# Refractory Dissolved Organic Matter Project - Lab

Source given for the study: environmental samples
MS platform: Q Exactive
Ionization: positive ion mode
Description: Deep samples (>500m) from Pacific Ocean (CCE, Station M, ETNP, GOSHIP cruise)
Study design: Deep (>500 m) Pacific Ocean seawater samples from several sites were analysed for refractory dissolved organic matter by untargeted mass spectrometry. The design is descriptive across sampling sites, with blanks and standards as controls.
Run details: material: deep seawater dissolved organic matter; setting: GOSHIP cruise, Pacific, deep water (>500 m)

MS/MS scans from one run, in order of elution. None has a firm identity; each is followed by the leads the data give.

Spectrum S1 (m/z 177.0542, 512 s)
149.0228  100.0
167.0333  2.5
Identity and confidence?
[M+H-H2O]+ of C10H10O4; best candidate, uncertain: Monoethyl phthalate, CCOC(=O)c1ccccc1C(=O)O. Confidence 0.57.
Assigned peaks: 149.0228: C8H5O3+
Structure candidates for C10H10O4 [M+H-H2O]+, most likely first: Monoethyl phthalate, CCOC(=O)c1ccccc1C(=O)O, p=0.57; not listed, p=0.43

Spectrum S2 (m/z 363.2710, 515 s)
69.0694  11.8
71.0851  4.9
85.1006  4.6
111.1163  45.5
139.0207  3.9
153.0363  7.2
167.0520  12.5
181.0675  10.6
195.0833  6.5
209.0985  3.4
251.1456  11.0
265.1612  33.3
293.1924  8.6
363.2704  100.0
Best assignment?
Ion formula probably C23H39OS+. Confidence 0.75.
Assigned peaks: 363.2704: C23H39OS+ (precursor); 293.1924: C18H29OS+; 265.1612: C16H25OS+; 251.1456: C15H23OS+; 209.0985: C12H17OS+; 195.0833: C11H15OS+; 181.0675: C10H13OS+; 167.0520: C9H11OS+; 153.0363: C8H9OS+; 139.0207: C7H7OS+; 111.1163: C8H15+; 85.1006: C6H13+; 71.0851: C5H11+; 69.0694: C5H9+

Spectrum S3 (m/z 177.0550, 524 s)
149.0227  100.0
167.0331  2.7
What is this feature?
[M+H-H2O]+ of C10H10O4; best candidate, uncertain: Monoethyl phthalate, CCOC(=O)c1ccccc1C(=O)O. Confidence 0.57.
Assigned peaks: 149.0227: C8H5O3+
Structure candidates for C10H10O4 [M+H-H2O]+, most likely first: Monoethyl phthalate, CCOC(=O)c1ccccc1C(=O)O, p=0.57; not listed, p=0.43

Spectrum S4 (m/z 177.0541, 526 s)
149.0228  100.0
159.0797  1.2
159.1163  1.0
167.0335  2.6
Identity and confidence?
[M+H-H2O]+ of C10H10O4; best candidate, uncertain: Monoethyl phthalate, CCOC(=O)c1ccccc1C(=O)O. Confidence 0.57.
Assigned peaks: 149.0228: C8H5O3+
Structure candidates for C10H10O4 [M+H-H2O]+, most likely first: Monoethyl phthalate, CCOC(=O)c1ccccc1C(=O)O, p=0.57; not listed, p=0.43

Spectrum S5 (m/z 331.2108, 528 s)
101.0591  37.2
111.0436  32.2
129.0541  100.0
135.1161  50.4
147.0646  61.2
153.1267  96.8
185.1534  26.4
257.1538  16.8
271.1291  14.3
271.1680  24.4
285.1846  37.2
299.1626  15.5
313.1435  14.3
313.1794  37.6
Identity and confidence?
Ion formula probably C17H31O6+. Confidence 0.89.
Assigned peaks: 185.1534: C11H21O2+; 153.1267: C10H17O+; 147.0646: C6H11O4+; 135.1161: C10H15+; 129.0541: C6H9O3+; 111.0436: C6H7O2+; 101.0591: C5H9O2+

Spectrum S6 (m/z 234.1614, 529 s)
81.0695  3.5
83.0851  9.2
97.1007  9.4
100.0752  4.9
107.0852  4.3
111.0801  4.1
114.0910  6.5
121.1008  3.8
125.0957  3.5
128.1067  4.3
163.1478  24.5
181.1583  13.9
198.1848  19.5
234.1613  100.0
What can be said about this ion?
Ion formula probably C12H25ClNO+. Confidence 0.79.
Assigned peaks: 234.1613: C12H25ClNO+ (precursor); 198.1848: C12H24NO+; 128.1067: C7H14NO+; 125.0957: C8H13O+; 121.1008: C9H13+; 114.0910: C6H12NO+; 111.0801: C7H11O+; 107.0852: C8H11+; 100.0752: C5H10NO+; 97.1007: C7H13+; 83.0851: C6H11+; 81.0695: C6H9+

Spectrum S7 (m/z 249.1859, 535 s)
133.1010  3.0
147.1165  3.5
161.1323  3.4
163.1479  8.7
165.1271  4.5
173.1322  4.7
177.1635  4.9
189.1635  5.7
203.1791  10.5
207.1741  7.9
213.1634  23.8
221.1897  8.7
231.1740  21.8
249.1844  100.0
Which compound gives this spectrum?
Neutral losses: H2O to 231.1740, CO to 221.1897, 2 H2O to 213.1634, CH2O2 to 203.1791. Low-mass fragments fit 173.1322 C13H17+, 165.1271 C11H17O+, 163.1479 C12H19+, 161.1323 C12H17+, 147.1165 C11H15+, 133.1010 C10H13+. No formula scored well. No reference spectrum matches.

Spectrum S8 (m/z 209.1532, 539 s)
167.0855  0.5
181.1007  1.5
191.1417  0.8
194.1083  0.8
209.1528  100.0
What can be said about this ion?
Ion C13H21O2+, likely [M+H]+ of C13H20O2; structure open.

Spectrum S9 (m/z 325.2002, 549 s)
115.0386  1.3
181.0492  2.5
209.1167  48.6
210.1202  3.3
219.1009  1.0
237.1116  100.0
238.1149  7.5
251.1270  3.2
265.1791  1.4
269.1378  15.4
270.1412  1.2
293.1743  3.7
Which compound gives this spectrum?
Ion C18H29O5+, likely [M+H]+ of C18H28O5; structure open. Confidence 0.82.
Assigned peaks: 269.1378: C14H21O5+; 237.1116: C13H17O4+; 209.1167: C12H17O3+

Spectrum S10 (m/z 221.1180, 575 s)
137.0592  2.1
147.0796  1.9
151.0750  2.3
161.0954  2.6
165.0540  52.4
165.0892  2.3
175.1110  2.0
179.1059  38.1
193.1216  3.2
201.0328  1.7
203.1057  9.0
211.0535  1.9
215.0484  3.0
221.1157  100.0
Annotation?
Ion C13H17O3+, likely [M+H]+ of C13H16O3; structure open. Confidence 0.79.
Assigned peaks: 221.1157: C13H17O3+ (precursor); 203.1057: C13H15O2+; 193.1216: C12H17O2+; 179.1059: C11H15O2+; 165.0540: C9H9O3+; 161.0954: C11H13O+; 151.0750: C9H11O2+

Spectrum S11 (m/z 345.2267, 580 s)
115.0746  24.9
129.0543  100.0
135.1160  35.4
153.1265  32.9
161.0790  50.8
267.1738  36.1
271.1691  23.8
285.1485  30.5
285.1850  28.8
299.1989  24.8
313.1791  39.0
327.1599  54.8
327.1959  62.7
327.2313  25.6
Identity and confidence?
Ion formula C18H33O6+; adduct and structure open. A better scan would help confirm this.

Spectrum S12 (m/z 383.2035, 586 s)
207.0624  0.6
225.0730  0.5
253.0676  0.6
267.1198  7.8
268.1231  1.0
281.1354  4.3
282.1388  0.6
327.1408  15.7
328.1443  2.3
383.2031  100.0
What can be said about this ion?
[M+Na]+ of C18H32O7, probably Tributyl citrate, CCCCOC(=O)CC(O)(CC(=O)OCCCC)C(=O)OCCCC. Class: Carboxylic acids and derivatives. Confidence 0.86.
Assigned peaks: 383.2031: C18H32NaO7+ (precursor); 327.1408: C14H24NaO7+; 281.1354: C13H22NaO5+; 267.1198: C12H20NaO5+; 253.0676: C10H14NaO6+
Structure candidates for C18H32O7 [M+Na]+, most likely first: Tributyl citrate, CCCCOC(=O)CC(O)(CC(=O)OCCCC)C(=O)OCCCC, p=0.86; tris(2-methylpropyl) 2-hydroxypropane-1,2,3-tricarboxylate, CC(C)COC(=O)CC(O)(CC(=O)OCC(C)C)C(=O)OCC(C)C, p=0.06; not listed, p=0.08

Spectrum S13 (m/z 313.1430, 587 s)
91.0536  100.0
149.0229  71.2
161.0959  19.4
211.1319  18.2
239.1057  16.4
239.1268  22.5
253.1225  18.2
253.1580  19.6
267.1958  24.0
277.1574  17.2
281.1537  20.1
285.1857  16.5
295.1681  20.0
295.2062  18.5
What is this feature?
Tentatively Benzyl butyl phthalate, CCCCOC(=O)c1ccccc1C(=O)OCc1ccccc1 or a related isomer (C19H20O4, [M+H]+). Confidence 0.61.
Assigned peaks: 239.1057: C16H15O2+; 161.0959: C11H13O+; 149.0229: C8H5O3+; 91.0536: C7H7+
Structure candidates for C19H20O4 [M+H]+, most likely first: Benzyl butyl phthalate, CCCCOC(=O)c1ccccc1C(=O)OCc1ccccc1, p=0.61; not listed, p=0.39

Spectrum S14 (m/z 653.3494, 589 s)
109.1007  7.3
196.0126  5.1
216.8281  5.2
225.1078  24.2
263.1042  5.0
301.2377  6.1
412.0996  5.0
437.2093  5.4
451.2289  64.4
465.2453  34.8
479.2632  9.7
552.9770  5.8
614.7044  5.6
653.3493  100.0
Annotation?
Ion C32H54NaO12+, likely [M+Na]+ of C32H54O12; structure open. A better scan would help confirm this. Confidence 0.92.
Assigned peaks: 653.3493: C32H54NaO12+ (precursor); 479.2632: C26H39O8+; 451.2289: C22H36NaO8+; 109.1007: C8H13+

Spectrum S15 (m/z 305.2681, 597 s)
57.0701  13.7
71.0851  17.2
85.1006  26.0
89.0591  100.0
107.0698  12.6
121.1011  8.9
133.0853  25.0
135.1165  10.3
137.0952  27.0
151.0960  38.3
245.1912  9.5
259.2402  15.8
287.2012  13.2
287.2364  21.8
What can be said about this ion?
Ion C17H37O4+, likely [M+H]+ of C17H36O4; structure open. Class: Organooxygen compounds. Confidence 0.86.
Assigned peaks: 151.0960: C6H15O4+; 137.0952: C9H13O+; 135.1165: C10H15+; 121.1011: C9H13+; 107.0698: C4H11O3+; 85.1006: C6H13+; 71.0851: C5H11+; 57.0701: C4H9+
Structure candidates for C17H36O4 [M+H]+, most likely first: 2-[2-(2-undecoxyethoxy)ethoxy]ethanol, CCCCCCCCCCCOCCOCCOCCO, p=0.20; 2-[2-[2-(4-methyldecoxy)ethoxy]ethoxy]ethanol, CCCCCCC(C)CCCOCCOCCOCCO, p=0.08; 2-[2-[2-(8-methyldecoxy)ethoxy]ethoxy]ethanol, CCC(C)CCCCCCCOCCOCCOCCO, p=0.04; 2-[2-[2-(3-methyldecoxy)ethoxy]ethoxy]ethanol, CCCCCCCC(C)CCOCCOCCOCCO, p=0.04; 2-[2-(2-undecan-2-yloxyethoxy)ethoxy]ethanol, CCCCCCCCCC(C)OCCOCCOCCO, p=0.03; not listed, p=0.61

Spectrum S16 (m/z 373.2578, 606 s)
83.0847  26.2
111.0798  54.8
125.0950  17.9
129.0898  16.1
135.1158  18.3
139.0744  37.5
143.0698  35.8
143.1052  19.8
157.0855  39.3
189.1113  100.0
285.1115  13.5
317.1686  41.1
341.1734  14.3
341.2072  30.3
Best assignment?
Ion formula probably C20H37O6+. Confidence 0.80.
Assigned peaks: 189.1113: C9H17O4+; 157.0855: C8H13O3+; 143.1052: C8H15O2+; 143.0698: C7H11O3+; 139.0744: C8H11O2+; 135.1158: C10H15+; 129.0898: C7H13O2+; 125.0950: C8H13O+; 111.0798: C7H11O+; 83.0847: C6H11+

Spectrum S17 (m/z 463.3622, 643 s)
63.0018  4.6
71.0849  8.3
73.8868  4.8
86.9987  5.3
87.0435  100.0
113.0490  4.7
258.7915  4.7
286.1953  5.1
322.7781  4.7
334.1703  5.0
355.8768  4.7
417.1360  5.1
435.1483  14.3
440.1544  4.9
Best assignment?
Ion formula probably C25H51O7+. Confidence 0.81.
Assigned peaks: 87.0435: C4H7O2+; 71.0849: C5H11+
Structure candidates for C25H50O7 [M+H]+, most likely first: CCCCCCCCCCCCCOCCOCCOCCOCCOCCOC(C)=O, p=0.05; CCCCCCCCOCC(COCCCCCCCC)C1OC(C(O)CO)C(O)C1O, p=0.04; CCCCCCCCCCCCCOCCOCCOCCOCCOCCC(=O)OC, p=0.03; CCCCCCCCCCCCCCCCCCC(=O)OC(CO)C(O)C(O)C(O)CO, p=0.03; not listed, p=0.85

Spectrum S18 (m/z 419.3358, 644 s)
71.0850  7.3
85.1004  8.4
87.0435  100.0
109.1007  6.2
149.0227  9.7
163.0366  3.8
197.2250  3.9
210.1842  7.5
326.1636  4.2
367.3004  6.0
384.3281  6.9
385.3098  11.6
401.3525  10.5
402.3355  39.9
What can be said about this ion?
Ion formula probably C23H47O6+. This ion alone may not settle the call. Confidence 0.80.
Assigned peaks: 109.1007: C8H13+; 87.0435: C4H7O2+; 85.1004: C6H13+; 71.0850: C5H11+

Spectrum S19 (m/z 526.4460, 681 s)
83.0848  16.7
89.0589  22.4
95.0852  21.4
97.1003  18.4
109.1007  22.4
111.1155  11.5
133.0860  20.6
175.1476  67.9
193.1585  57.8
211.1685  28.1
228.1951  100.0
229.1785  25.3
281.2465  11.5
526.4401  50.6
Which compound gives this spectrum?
Low-mass fragments fit 109.1007 C8H13+, 97.1003 C7H13+, 95.0852 C7H11+, 89.0589 C4H9O2+, 83.0848 C6H11+. Often a marker: 89.0589 (polyethylene glycol unit); isomers are possible. No formula scored well. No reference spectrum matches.

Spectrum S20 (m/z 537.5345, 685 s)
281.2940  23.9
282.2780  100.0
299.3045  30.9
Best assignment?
[M+H]+ of C34H68N2O2; probably N-[2-(hexadecanoylamino)ethyl]hexadecanamide, CCCCCCCCCCCCCCCC(=O)NCCNC(=O)CCCCCCCCCCCCCCC or a near isomer. Confidence 0.73.
Assigned peaks: 299.3045: C18H39N2O+; 282.2780: C18H36NO+; 281.2940: C18H37N2+
Structure candidates for C34H68N2O2 [M+H]+, most likely first: N-[2-(hexadecanoylamino)ethyl]hexadecanamide, CCCCCCCCCCCCCCCC(=O)NCCNC(=O)CCCCCCCCCCCCCCC, p=0.73; 2-hexyl-N-[2-(2-hexyldecanoylamino)ethyl]decanamide, CCCCCCCCC(CCCCCC)C(=O)NCCNC(=O)C(CCCCCC)CCCCCCCC, p=0.04; not listed, p=0.23

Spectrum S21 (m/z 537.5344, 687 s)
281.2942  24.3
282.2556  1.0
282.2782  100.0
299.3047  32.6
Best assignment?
[M+H]+ of C34H68N2O2; probably N-[2-(hexadecanoylamino)ethyl]hexadecanamide, CCCCCCCCCCCCCCCC(=O)NCCNC(=O)CCCCCCCCCCCCCCC or a near isomer. Confidence 0.73.
Assigned peaks: 299.3047: C18H39N2O+; 282.2782: C18H36NO+; 281.2942: C18H37N2+
Structure candidates for C34H68N2O2 [M+H]+, most likely first: N-[2-(hexadecanoylamino)ethyl]hexadecanamide, CCCCCCCCCCCCCCCC(=O)NCCNC(=O)CCCCCCCCCCCCCCC, p=0.73; 2-hexyl-N-[2-(2-hexyldecanoylamino)ethyl]decanamide, CCCCCCCCC(CCCCCC)C(=O)NCCNC(=O)C(CCCCCC)CCCCCCCC, p=0.04; not listed, p=0.23

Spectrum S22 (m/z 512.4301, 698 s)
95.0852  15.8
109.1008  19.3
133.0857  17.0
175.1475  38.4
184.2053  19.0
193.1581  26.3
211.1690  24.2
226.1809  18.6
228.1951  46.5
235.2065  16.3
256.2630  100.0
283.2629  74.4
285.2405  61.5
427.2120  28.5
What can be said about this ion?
Ion formula probably C30H58NO5+. A better scan would help confirm this. Confidence 0.80.
Assigned peaks: 285.2405: C17H33O3+; 283.2629: C18H35O2+; 256.2630: C16H34NO+; 228.1951: C13H26NO2+; 211.1690: C13H23O2+; 193.1581: C13H21O+; 184.2053: C12H26N+; 175.1475: C13H19+; 109.1008: C8H13+; 95.0852: C7H11+

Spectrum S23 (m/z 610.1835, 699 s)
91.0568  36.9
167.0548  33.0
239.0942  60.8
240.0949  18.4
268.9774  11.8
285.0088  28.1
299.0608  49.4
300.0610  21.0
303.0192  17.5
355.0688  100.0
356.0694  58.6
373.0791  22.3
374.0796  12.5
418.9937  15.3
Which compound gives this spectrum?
Likely siloxane background ion. Confidence 0.95.

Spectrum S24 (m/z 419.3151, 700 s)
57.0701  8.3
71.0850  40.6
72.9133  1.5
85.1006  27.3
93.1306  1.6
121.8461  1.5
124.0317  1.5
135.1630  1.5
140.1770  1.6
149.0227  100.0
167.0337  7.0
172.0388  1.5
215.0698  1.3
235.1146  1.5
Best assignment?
Formula candidates: C26H43O4+, score 0.89. Top candidate: [M+H]+ of C26H42O4. Under C26H43O4+: fragment formulas: 167.0337 C8H7O4+, 149.0227 C8H5O3+, 85.1006 C6H13+, 71.0850 C5H11+, 57.0701 C4H9+. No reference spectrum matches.

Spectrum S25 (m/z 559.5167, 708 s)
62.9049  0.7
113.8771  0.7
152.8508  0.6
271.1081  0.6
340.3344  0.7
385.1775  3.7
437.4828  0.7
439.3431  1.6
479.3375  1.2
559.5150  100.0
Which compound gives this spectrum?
Ion formula C34H68N2NaO2+; adduct and structure open. This ion alone may not settle the call.

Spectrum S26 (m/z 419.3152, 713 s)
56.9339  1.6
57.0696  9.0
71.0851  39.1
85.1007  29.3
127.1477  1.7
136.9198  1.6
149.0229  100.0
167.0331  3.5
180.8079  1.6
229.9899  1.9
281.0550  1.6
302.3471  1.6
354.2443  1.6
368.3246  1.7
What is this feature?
Formula candidates: C26H43O4+, score 0.72. Top candidate: [M+H]+ of C26H42O4. Under C26H43O4+: assigned ions: 149.0229 C8H5O3+, 85.1007 C6H13+, 71.0851 C5H11+, 57.0696 C4H9+. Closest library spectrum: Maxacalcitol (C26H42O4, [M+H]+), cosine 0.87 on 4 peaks; too weak to name it. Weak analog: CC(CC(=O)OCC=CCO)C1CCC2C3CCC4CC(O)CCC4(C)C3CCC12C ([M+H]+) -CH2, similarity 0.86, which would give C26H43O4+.

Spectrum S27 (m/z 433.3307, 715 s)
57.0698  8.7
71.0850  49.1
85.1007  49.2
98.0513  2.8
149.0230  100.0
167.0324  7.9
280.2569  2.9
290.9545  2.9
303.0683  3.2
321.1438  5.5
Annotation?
Ion C27H45O4+, likely [M+H]+ of C27H44O4; structure open. Confidence 0.90.
Assigned peaks: 167.0324: C8H7O4+; 149.0230: C8H5O3+; 85.1007: C6H13+; 71.0850: C5H11+; 57.0698: C4H9+
Structure candidates for C27H44O4 [M+H]+, most likely first: CC(C)CCCCCCCOC(=O)c1ccccc1C(=O)OCCCCCCC(C)C, p=0.14; 2-O-decyl 1-O-nonyl benzene-1,2-dicarboxylate, CCCCCCCCCCOC(=O)c1ccccc1C(=O)OCCCCCCCCC, p=0.09; not listed, p=0.77

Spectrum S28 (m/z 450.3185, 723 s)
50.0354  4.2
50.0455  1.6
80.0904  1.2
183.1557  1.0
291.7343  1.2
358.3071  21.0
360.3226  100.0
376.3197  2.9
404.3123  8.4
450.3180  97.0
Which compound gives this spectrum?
Formula candidates: C24H45NNaO5+, score 0.16. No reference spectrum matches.

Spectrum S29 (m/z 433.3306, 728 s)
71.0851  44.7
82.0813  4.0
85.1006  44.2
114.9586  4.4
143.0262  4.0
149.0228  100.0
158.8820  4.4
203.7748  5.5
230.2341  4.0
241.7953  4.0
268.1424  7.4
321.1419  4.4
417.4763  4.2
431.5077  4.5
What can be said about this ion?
Ion C27H45O4+, likely [M+H]+ of C27H44O4; structure open. A better scan would help confirm this. Confidence 0.93.
Assigned peaks: 149.0228: C8H5O3+; 85.1006: C6H13+; 71.0851: C5H11+
Structure candidates for C27H44O4 [M+H]+, most likely first: 2-O-decyl 1-O-nonyl benzene-1,2-dicarboxylate, CCCCCCCCCCOC(=O)c1ccccc1C(=O)OCCCCCCCCC, p=0.30; CC(C)CCCCCCCOC(=O)c1ccccc1C(=O)OCCCCCCC(C)C, p=0.03; CC(CCCOC(=O)c1ccccc1C(=O)OCCC(C)CC(C)(C)C)CC(C)(C)C (in silico), p=0.03; not listed, p=0.64
